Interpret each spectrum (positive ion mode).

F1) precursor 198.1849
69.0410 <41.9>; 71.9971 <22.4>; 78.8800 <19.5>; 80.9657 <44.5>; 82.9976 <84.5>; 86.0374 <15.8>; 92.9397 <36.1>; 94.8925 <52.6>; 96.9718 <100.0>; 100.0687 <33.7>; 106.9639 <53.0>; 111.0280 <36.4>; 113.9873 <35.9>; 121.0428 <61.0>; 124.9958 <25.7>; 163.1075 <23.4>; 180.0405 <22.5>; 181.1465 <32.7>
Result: Tentative composition C12H24NO+. Some main peaks are unassigned, so the spectrum may be mixed. It comes off at 62.6 min. Collision energy 35.

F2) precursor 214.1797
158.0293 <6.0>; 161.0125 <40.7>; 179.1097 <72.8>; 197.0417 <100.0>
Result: Tentative composition C12H24NO2+. A better scan would help confirm this. Some main peaks are unassigned, so the spectrum may be mixed. It comes off at 65.0 min. Collision energy 35.

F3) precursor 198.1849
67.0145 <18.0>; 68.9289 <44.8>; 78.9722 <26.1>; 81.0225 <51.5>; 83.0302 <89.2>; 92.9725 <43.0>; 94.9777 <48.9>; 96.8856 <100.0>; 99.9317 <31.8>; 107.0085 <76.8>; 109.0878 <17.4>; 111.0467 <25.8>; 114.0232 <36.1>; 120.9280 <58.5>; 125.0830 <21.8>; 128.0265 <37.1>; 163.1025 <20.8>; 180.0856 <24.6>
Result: Tentative composition C12H24NO+. Some main peaks are unassigned, so the spectrum may be mixed. It comes off at 63.4 min. Collision energy 35.

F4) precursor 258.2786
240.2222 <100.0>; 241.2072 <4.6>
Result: Tentative composition C16H36NO+. A better scan would help confirm this. Some main peaks are unassigned, so the spectrum may be mixed. It comes off at 67.1 min. Collision energy 35.

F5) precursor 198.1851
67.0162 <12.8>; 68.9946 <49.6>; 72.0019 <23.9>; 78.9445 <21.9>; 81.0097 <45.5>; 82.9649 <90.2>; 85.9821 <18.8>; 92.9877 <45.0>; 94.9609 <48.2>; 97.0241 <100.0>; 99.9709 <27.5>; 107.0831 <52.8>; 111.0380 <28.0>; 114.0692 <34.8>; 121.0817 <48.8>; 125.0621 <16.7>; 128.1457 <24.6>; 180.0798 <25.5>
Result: Tentative composition C12H24NO+. Some main peaks are unassigned, so the spectrum may be mixed. It comes off at 68.8 min. Collision energy 35.

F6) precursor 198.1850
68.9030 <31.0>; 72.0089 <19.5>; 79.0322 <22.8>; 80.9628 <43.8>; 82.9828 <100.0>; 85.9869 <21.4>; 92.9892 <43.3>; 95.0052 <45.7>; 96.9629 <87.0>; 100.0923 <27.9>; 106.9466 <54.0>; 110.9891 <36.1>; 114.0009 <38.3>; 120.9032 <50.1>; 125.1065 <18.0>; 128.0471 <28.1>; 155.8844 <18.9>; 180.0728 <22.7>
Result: Tentative composition C12H24NO+. Some main peaks are unassigned, so the spectrum may be mixed. The spectrum may be mixed. It comes off at 67.9 min. Collision energy 35.

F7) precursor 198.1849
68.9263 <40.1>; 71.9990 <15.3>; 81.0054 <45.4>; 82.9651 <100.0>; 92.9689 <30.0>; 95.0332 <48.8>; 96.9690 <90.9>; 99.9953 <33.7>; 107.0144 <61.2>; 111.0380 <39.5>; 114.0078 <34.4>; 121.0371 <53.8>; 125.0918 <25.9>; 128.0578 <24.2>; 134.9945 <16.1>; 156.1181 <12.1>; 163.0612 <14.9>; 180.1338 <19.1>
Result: Tentative composition C12H24NO+. Some main peaks are unassigned, so the spectrum may be mixed. It comes off at 69.3 min. Collision energy 35.

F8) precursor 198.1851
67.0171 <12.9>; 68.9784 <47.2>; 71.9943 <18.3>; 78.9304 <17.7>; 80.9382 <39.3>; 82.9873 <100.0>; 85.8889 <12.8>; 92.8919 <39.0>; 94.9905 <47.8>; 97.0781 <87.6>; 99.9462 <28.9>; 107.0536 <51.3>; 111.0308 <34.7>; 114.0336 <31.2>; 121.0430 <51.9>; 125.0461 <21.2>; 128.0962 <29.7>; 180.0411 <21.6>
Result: Tentative composition C12H24NO+. Some main peaks are unassigned, so the spectrum may be mixed. It comes off at 64.3 min. Collision energy 35.

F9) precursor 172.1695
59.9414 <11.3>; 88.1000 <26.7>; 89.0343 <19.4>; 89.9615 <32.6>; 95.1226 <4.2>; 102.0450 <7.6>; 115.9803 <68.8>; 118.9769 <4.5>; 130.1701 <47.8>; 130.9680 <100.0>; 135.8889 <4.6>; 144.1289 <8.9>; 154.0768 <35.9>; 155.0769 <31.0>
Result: Tentative composition C10H22NO+. Some main peaks are unassigned, so the spectrum may be mixed. It comes off at 66.5 min. Collision energy 35.

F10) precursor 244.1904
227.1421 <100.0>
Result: Tentative composition C13H26NO3+. A better scan would help confirm this. Some main peaks are unassigned, so the spectrum may be mixed. It comes off at 62.3 min. Collision energy 35.

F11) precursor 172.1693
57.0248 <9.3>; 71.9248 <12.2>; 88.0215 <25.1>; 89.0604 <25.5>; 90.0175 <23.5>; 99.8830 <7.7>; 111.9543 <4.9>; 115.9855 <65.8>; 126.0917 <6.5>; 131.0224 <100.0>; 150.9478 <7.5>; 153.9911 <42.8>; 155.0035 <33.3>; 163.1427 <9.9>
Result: Tentative composition C10H22NO+. Some main peaks are unassigned, so the spectrum may be mixed. The spectrum may be mixed. It comes off at 69.6 min. Collision energy 35.

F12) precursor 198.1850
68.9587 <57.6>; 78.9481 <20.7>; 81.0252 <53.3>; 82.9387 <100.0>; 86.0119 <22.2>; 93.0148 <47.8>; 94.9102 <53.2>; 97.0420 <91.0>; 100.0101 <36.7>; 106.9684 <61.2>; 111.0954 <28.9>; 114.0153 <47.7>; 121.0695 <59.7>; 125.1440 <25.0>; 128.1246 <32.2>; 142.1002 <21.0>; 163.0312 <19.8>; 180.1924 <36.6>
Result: Tentative composition C12H24NO+. Some main peaks are unassigned, so the spectrum may be mixed. It comes off at 65.7 min. Collision energy 35.

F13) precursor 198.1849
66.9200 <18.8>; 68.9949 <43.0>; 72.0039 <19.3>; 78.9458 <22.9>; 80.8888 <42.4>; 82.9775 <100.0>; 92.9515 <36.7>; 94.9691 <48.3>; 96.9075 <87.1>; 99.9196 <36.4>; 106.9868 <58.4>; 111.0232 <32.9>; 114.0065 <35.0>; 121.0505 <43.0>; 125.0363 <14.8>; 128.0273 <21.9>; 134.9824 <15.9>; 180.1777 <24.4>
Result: Tentative composition C12H24NO+. Some main peaks are unassigned, so the spectrum may be mixed. The spectrum may be mixed. It comes off at 64.8 min. Collision energy 35.

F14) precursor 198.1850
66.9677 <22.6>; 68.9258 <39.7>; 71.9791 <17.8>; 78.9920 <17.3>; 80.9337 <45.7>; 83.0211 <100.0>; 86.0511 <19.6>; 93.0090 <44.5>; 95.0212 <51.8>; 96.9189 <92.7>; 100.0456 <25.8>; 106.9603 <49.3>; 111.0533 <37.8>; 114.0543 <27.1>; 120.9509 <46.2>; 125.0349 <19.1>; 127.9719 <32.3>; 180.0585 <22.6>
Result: Tentative composition C12H24NO+. Some main peaks are unassigned, so the spectrum may be mixed. It comes off at 67.0 min. Collision energy 35.

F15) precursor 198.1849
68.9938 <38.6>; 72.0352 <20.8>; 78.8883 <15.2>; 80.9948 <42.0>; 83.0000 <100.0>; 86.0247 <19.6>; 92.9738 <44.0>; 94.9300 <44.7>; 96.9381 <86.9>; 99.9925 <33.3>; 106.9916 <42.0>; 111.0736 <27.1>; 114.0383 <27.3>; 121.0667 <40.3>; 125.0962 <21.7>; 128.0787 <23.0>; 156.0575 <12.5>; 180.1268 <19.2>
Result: Tentative composition C12H24NO+. A better scan would help confirm this. Some main peaks are unassigned, so the spectrum may be mixed. It comes off at 65.2 min. Collision energy 35.

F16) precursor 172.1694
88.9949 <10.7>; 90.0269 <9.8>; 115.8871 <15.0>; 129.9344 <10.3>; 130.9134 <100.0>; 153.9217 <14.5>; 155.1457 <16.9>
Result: Tentative composition C10H22NO+. Some main peaks are unassigned, so the spectrum may be mixed. It comes off at 63.7 min. Collision energy 35.

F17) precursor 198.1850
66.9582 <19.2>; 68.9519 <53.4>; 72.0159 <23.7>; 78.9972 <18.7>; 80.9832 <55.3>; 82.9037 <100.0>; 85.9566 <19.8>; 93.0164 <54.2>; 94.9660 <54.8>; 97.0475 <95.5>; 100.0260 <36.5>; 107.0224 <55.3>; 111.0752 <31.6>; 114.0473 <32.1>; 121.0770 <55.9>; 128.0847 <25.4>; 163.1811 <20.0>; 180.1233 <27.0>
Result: Tentative composition C12H24NO+. Some main peaks are unassigned, so the spectrum may be mixed. It comes off at 63.0 min. Collision energy 35.

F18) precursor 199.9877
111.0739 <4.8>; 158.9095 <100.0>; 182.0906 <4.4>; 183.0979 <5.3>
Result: Reads as inorganic or metal-containing ion. A better scan would help confirm this. The spectrum may be mixed. It comes off at 62.9 min. Collision energy 35.

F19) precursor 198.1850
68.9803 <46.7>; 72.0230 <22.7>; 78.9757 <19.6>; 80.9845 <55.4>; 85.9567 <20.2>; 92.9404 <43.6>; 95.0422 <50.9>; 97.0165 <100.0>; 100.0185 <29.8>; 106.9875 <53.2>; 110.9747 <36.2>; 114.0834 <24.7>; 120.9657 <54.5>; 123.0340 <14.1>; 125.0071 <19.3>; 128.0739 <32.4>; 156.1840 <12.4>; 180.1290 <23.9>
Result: Tentative composition C12H24NO+. Some main peaks are unassigned, so the spectrum may be mixed. It comes off at 67.4 min. Collision energy 35.

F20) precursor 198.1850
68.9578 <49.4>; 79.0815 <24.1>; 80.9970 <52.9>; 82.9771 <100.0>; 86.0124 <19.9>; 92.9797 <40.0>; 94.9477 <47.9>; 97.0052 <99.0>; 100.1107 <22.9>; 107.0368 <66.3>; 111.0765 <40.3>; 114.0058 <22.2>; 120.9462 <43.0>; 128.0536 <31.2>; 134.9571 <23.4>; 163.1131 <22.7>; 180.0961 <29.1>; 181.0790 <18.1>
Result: Tentative composition C12H24NO+. Some main peaks are unassigned, so the spectrum may be mixed. It comes off at 62.1 min. Collision energy 35.

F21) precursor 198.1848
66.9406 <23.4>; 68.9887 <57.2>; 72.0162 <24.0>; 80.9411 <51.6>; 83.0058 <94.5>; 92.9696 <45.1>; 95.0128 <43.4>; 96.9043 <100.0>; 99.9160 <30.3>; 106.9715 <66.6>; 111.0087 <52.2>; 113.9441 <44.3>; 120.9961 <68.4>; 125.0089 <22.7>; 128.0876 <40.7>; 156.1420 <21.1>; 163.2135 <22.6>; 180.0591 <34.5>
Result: Tentative composition C12H24NO+. Some main peaks are unassigned, so the spectrum may be mixed. It comes off at 68.4 min. Collision energy 35.

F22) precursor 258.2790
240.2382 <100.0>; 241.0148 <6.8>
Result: Tentative composition C16H36NO+. A better scan would help confirm this. Some main peaks are unassigned, so the spectrum may be mixed. It comes off at 67.1 min. Collision energy 35.

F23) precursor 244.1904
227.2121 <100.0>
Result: Tentative composition C13H26NO3+. A better scan would help confirm this. Some main peaks are unassigned, so the spectrum may be mixed. It comes off at 62.2 min. Collision energy 35.

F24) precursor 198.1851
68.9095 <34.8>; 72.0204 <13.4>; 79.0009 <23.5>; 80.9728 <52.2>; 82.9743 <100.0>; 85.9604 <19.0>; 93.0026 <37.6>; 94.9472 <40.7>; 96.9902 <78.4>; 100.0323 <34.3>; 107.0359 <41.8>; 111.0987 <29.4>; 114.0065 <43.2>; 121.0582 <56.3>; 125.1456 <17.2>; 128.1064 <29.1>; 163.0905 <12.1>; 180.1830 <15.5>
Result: Tentative composition C12H24NO+. Some main peaks are unassigned, so the spectrum may be mixed. It comes off at 66.0 min. Collision energy 35.

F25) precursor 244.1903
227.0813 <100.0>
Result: Tentative composition C13H26NO3+. A better scan would help confirm this. Some main peaks are unassigned, so the spectrum may be mixed. It comes off at 62.2 min. Collision energy 35.

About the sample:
Acquired on: LTQ-FT (Thermo Fisher Scientific)
Sample metadata: blank injection
Dataset: LC-MS analysis of parsley
